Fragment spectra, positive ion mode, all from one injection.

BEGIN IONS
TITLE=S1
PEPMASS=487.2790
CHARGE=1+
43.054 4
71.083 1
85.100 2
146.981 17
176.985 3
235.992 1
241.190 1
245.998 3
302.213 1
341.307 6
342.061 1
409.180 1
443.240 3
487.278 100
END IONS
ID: Fragments with one fitting formula: 85.100 C6H13+, 43.054 C3H7+. No confident formula. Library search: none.

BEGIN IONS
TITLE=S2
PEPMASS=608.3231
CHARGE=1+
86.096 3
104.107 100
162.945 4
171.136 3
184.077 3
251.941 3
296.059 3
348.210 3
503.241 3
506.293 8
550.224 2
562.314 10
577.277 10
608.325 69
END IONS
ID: Precursor loses CH2O2 to 562.314. Fragments with one fitting formula: 104.107 C5H14NO+. Possible markers: 104.107 (choline). Formula candidates: C30H51NNaO8S+, score 0.10. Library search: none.

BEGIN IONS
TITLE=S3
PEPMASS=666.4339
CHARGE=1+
124.999 3
184.072 100 C5H15NO4P+
185.073 4
246.976 2
266.991 3
410.179 3
666.432 70 C33H65NO10P+ precursor
END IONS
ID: Likely the lipid PC 25:1;O2 (C33H64NO10P, [M+H]+).

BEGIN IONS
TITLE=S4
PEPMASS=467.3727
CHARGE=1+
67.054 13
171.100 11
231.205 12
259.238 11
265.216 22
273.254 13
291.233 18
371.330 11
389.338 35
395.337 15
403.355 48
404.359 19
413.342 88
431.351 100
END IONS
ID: Precursor loses 2 H2O to 431.351, 3 H2O to 413.342, CH2O2 + H2O to 403.355. Fragments with one fitting formula: 67.054 C5H7+. No confident formula. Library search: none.

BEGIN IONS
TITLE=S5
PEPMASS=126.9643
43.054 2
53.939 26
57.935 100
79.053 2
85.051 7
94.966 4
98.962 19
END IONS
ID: Reads as inorganic or metal-containing ion.

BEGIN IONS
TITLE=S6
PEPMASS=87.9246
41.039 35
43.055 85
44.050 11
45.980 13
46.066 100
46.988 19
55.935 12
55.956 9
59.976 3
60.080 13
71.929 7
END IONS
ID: No confident formula. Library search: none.

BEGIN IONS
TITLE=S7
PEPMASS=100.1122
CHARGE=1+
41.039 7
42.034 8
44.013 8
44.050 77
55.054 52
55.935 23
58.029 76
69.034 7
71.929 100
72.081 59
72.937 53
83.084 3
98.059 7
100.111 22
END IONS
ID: Ion C6H14N+, likely [M+H]+ of C6H13N; structure open.

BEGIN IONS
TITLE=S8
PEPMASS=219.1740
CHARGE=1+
41.039 32 C3H5+
57.032 10 C3H5O+
57.070 100 C4H9+
57.932 13
91.053 18 C7H7+
108.054 10
115.905 15
119.083 11
120.081 8
143.120 15
163.110 9
177.128 12 C12H17O+
203.141 49
219.172 74 C15H23O+ precursor
END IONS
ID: Ion C15H23O+, likely [M+H]+ of C15H22O; structure open.

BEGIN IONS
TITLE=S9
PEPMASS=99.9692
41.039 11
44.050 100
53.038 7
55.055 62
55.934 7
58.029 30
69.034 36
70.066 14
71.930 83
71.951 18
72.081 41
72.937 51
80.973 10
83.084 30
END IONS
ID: No confident formula. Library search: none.

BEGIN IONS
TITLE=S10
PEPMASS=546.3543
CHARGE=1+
86.096 6 C5H12N+
104.107 100 C5H14NO+
146.981 3
248.932 2
393.816 2
487.278 79 C23H45NaO7P+
488.279 8
546.351 76 C26H54NNaO7P+ precursor
END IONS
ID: Tentatively the lipid LPC 18:0 (C26H54NO7P, [M+Na]+).

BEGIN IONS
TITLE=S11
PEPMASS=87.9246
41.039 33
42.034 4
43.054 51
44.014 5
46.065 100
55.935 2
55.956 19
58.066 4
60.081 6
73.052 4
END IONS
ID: No confident formula. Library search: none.

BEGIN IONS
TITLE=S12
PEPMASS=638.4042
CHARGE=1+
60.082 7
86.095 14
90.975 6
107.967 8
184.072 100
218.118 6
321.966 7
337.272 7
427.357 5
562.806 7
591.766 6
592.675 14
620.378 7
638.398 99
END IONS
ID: Fragments with one fitting formula: 86.095 C5H12N+, 60.082 C3H10N+. Formula candidates: C38H56NO7+, score 0.19; C31H61NO10P+, score 0.12. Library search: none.

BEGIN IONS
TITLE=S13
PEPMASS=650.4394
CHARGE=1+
184.073 100 C5H15NO4P+
185.078 3
650.436 75 C33H65NO9P+ precursor
END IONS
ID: Tentatively the lipid PC 25:1;O (C33H64NO9P, [M+H]+).

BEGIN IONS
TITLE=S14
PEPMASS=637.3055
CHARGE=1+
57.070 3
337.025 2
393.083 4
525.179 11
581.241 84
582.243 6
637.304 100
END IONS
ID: Precursor loses C4H8 to 581.241. No confident formula. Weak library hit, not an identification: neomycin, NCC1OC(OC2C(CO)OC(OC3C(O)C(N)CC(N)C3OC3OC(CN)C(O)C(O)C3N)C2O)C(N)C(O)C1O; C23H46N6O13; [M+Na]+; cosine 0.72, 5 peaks.

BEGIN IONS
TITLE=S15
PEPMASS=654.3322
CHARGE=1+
525.177 3
581.241 21 C29H43O8P2+
582.243 3
637.304 100 C33H51O8P2+
638.306 16
END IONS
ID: Ion formula probably C33H54NO8P2+. This spectrum alone may not be enough to confirm it.
Chance of each structure for C33H50O8P2 [M+NH4]+: CC(C)(C)c1ccc(OP2(=O)OCC3(CO2)COP(=O)(Oc2ccc(C(C)(C)C)cc2C(C)(C)C)OC3)c(C(C)(C)C)c1 30%; something else 70%

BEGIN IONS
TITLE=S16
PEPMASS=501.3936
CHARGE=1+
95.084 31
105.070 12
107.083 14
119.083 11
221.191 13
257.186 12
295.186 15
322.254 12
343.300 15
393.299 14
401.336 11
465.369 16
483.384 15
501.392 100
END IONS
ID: Ion formula probably C32H53O4+.

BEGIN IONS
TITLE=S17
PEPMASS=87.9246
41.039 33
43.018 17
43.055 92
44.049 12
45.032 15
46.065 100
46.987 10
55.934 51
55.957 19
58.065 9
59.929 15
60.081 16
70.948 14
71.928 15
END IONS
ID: Precursor loses CO to 59.929. No confident formula. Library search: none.

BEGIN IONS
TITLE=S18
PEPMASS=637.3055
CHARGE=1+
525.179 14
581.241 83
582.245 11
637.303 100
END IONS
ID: Precursor loses C4H8 to 581.241. No confident formula. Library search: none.

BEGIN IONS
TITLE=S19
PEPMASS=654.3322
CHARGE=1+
581.240 25 C29H43O8P2+
582.242 2
637.304 100 C33H51O8P2+
638.307 16
END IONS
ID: Ion formula probably C33H54NO8P2+. This spectrum alone may not be enough to confirm it.
Chance of each structure for C33H50O8P2 [M+NH4]+: CC(C)(C)c1ccc(OP2(=O)OCC3(CO2)COP(=O)(Oc2ccc(C(C)(C)C)cc2C(C)(C)C)OC3)c(C(C)(C)C)c1 30%; something else 70%

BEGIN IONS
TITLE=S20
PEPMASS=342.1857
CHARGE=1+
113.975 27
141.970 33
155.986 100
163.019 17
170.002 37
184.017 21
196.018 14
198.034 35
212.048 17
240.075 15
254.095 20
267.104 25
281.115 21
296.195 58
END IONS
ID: Reads as iron adduct ion (FeC18H33NNa+).

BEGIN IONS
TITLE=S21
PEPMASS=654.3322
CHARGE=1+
581.242 20 C29H43O8P2+
582.250 2
637.304 100 C33H51O8P2+
638.306 18
END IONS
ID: Ion formula probably C33H54NO8P2+. This spectrum alone may not be enough to confirm it.
Chance of each structure for C33H50O8P2 [M+NH4]+: CC(C)(C)c1ccc(OP2(=O)OCC3(CO2)COP(=O)(Oc2ccc(C(C)(C)C)cc2C(C)(C)C)OC3)c(C(C)(C)C)c1 30%; something else 70%

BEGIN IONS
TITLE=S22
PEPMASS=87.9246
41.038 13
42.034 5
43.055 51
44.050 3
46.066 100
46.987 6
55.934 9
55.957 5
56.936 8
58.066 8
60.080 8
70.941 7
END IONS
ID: No confident formula. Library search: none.

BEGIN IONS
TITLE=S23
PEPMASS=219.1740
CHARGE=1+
41.039 10 C3H5+
57.070 100 C4H9+
88.977 8
93.032 16 C6H5O+
128.872 15
129.019 7
129.067 5
134.044 7
144.912 9
162.099 5
163.108 8
175.111 6 C12H15O+
203.142 23 C14H19O+
219.171 43
END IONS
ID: Ion C15H23O+, likely [M+H]+ of C15H22O; structure open.

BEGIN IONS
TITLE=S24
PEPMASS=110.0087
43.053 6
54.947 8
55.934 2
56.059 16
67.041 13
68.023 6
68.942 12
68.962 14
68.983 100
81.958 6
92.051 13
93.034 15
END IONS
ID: No confident formula. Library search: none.

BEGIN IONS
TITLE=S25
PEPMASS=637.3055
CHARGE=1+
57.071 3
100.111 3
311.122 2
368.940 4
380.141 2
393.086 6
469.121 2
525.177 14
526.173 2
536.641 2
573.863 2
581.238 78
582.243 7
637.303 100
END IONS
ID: No confident formula. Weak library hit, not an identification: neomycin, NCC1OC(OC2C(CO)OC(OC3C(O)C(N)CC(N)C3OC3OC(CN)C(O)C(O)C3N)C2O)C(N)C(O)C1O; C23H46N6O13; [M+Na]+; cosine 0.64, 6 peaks.

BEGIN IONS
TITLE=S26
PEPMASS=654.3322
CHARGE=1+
74.097 2
525.179 3
581.241 29 C29H43O8P2+
582.245 3
637.303 100 C33H51O8P2+
638.307 13
END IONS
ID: Ion formula probably C33H54NO8P2+. This spectrum alone may not be enough to confirm it.
Chance of each structure for C33H50O8P2 [M+NH4]+: CC(C)(C)c1ccc(OP2(=O)OCC3(CO2)COP(=O)(Oc2ccc(C(C)(C)C)cc2C(C)(C)C)OC3)c(C(C)(C)C)c1 34%; something else 66%

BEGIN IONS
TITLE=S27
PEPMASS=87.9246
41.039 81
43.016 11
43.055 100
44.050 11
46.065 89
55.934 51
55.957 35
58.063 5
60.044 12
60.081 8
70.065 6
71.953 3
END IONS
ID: No confident formula. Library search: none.

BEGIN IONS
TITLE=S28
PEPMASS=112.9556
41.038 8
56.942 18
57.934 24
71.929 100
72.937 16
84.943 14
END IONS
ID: Reads as inorganic or metal-containing ion.

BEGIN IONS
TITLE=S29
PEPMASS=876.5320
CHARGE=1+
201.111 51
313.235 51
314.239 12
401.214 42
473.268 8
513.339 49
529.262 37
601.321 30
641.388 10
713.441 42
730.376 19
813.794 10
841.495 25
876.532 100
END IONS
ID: Precursor loses H2O + NH3 to 841.495. No confident formula. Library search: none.

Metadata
Organism or sample type: Homo sapiens
Instrument: 6545 Q-TOF LC/MS
Dataset: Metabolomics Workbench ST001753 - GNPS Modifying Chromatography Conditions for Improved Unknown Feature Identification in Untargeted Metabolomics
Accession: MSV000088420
